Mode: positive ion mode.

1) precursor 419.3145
57.081[4]; 71.085[9] <C5H11+>; 127.147[6] <C9H19+>; 149.022[100] <C8H5O3+>; 167.032[7]; 251.044[4]; 275.165[23] <C17H23O3+>; 293.175[23] <C17H25O4+>; 419.315[65] <precursor>
ID: [M+H]+ of C26H42O4; probably Diisononyl phthalate, CC(C)CCCCCCOC(=O)c1ccccc1C(=O)OCCCCCCC(C)C or a near isomer. Confidence 0.76. Eluted at 414 s.
Chance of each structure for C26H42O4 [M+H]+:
  Diisononyl phthalate, CC(C)CCCCCCOC(=O)c1ccccc1C(=O)OCCCCCCC(C)C: 76%
  Bis(3,5,5-trimethylhexyl) phthalate, CC(CCOC(=O)c1ccccc1C(=O)OCCC(C)CC(C)(C)C)CC(C)(C)C: 8%
  other: 16%

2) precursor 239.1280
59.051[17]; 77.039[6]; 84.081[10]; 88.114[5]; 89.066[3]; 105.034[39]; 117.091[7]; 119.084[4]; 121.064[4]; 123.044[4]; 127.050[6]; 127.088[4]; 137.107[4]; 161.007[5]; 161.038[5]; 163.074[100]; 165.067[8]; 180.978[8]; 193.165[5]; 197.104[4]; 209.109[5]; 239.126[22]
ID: By mass alone: 84.081 C5H10N+, 77.039 C6H5+. Eluted at 396 s.

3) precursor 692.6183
69.070[1]; 121.098[1]; 140.068[1]; 308.292[2] <C20H38NO+>; 309.279[20] <C20H37O2+>; 383.358[1]; 413.260[1]; 574.512[3] <C41H66O+•>; 692.619[100] <precursor>
ID: Tentative composition C43H82NO5+. Confidence 0.77. Eluted at 428 s.
Chance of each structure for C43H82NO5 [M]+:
  CCCCCCCCC=CCCCCCCCC(=O)OCC[N+](C)(CCO)CCOC(=O)CCCCCCCC=CCCCCCCCC: 30%
  other: 70%

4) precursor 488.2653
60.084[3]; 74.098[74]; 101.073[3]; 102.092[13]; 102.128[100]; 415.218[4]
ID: By mass alone: 102.128 C6H16N+, 102.092 C5H12NO+. Eluted at 35 s.

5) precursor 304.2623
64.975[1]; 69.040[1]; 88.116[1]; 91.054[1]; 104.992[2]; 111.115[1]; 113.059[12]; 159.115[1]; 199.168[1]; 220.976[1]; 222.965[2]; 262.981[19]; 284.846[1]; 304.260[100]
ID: The ion is C18H35NNaO+. This ion alone may not settle the call. Eluted at 162 s.

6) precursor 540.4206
138.087[1]; 149.095[2] <C10H13O+>; 163.109[2]; 165.090[8] <C10H13O2+>; 189.091[2] <C12H13O2+>; 191.106[19] <C12H15O2+>; 193.084[2] <C11H13O3+>; 207.102[4] <C12H15O3+>; 209.117[3] <C12H17O3+>; 210.148[4] <C12H20NO2+>; 211.096[4] <C11H15O4+>; 235.096[8] <C13H15O4+>; 253.106[24] <C13H17O5+>; 271.117[7] <C13H19O6+>; 313.269[2]; 327.201[6] <C17H29NO5+•>; 480.226[13]; 480.260[2]; 505.389[2] <C31H53O5+>; 522.414[11] <C31H56NO5+>; 523.400[42] <C31H55O6+>; 540.428[100] <precursor>
ID: Tentative composition C31H58NO6+. Confidence 0.69. Eluted at 197 s.

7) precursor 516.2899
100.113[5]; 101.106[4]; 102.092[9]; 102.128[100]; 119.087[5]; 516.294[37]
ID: By mass alone: 102.128 C6H16N+, 102.092 C5H12NO+. Eluted at 40 s.

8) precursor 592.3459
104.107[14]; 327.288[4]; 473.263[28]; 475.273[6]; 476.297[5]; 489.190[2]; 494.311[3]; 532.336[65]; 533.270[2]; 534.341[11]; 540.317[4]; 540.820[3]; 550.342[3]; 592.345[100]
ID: By mass alone: 104.107 C5H14NO+. Possible markers: 104.107 (choline). Tentative formulas, best first: C30H51NNaO9+ 0.13. Eluted at 118 s.

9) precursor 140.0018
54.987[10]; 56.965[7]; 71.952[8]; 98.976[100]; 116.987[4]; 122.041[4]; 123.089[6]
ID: Likely inorganic or metal-containing ion. Confidence 0.80. Eluted at 408 s.

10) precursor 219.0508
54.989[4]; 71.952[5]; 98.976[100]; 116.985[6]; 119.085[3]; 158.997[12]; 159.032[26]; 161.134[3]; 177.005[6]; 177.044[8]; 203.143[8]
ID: Likely metal adduct ion. Confidence 0.60. Eluted at 47 s.

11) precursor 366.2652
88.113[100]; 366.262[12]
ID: By mass alone: 88.113 C5H14N+. Tentative formulas, best first: C21H36NO4+ 0.38. Eluted at 402 s.

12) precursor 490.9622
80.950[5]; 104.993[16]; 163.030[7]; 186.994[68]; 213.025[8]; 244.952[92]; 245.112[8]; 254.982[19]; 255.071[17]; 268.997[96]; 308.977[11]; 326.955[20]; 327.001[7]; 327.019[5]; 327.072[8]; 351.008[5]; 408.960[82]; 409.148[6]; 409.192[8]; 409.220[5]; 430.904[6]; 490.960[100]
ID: Likely salt cluster ion: C10H15O10ClNa7+. Confidence 0.64. Eluted at 24 s.

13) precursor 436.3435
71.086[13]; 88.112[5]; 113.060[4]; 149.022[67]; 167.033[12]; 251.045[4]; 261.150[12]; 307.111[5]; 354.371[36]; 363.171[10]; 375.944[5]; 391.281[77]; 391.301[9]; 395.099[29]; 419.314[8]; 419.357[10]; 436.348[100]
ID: Neutral losses: NH3 to 419.314. By mass alone: 88.112 C5H14N+, 71.086 C5H11+. Eluted at 399 s.

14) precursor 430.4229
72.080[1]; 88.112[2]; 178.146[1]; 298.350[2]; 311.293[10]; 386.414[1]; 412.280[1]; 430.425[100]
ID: By mass alone: 88.112 C5H14N+, 72.080 C4H10N+. Eluted at 148 s.

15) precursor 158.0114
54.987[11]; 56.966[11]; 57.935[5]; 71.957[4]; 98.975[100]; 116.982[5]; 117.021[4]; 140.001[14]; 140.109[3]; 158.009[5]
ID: Likely inorganic or metal-containing ion. Confidence 0.80. Eluted at 73 s.

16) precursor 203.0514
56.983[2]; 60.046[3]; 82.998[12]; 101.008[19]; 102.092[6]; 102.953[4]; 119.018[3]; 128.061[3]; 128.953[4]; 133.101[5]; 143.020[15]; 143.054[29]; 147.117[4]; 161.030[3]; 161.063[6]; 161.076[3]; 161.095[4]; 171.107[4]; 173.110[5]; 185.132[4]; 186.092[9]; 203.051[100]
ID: Unassigned. Eluted at 227 s.

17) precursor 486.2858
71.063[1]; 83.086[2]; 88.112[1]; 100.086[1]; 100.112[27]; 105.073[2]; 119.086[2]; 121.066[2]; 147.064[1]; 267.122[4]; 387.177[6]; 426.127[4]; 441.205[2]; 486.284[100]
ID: By mass alone: 119.086 C9H11+, 100.112 C6H14N+, 83.086 C6H11+. Eluted at 35 s.

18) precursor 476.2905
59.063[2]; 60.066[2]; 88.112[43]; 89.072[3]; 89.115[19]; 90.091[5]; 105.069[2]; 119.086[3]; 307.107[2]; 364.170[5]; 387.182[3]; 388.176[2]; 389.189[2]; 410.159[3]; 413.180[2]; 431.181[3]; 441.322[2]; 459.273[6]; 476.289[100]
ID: By mass alone: 119.086 C9H11+, 90.091 C4H12NO+, 89.072 C3H9N2O+, 88.112 C5H14N+. Eluted at 35 s.

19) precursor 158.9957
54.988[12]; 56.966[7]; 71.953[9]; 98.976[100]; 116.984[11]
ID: Likely inorganic or metal-containing ion. Confidence 0.80. Eluted at 94 s.

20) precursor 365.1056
112.923[1]; 185.041[5] <C6H10NaO5+>; 202.897[1]; 203.052[17] <C6H12NaO6+>; 206.993[1]; 244.940[1]; 278.910[1]; 282.976[1]; 304.889[2]; 304.910[1]; 320.903[1]; 323.138[1]; 365.105[100] <precursor>
ID: Ion C12H22NaO11+, likely [M+Na]+ of C12H22O11; structure open. Confidence 0.71. Eluted at 9 s.

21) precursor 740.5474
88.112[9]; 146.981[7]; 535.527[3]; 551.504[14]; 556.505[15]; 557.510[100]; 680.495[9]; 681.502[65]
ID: By mass alone: 88.112 C5H14N+. Tentative formulas, best first: C45H74NO7+ 0.24; C38H78NO12+ 0.09. Eluted at 346 s.

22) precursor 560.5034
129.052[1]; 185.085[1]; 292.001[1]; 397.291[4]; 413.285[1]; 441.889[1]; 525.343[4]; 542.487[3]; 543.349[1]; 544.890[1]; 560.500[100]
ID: The ion is C34H67NNaO3+. This ion alone may not settle the call. Eluted at 415 s.

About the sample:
Run details: material: lipid standards; method: QTOF positive mode; run type: standard
Data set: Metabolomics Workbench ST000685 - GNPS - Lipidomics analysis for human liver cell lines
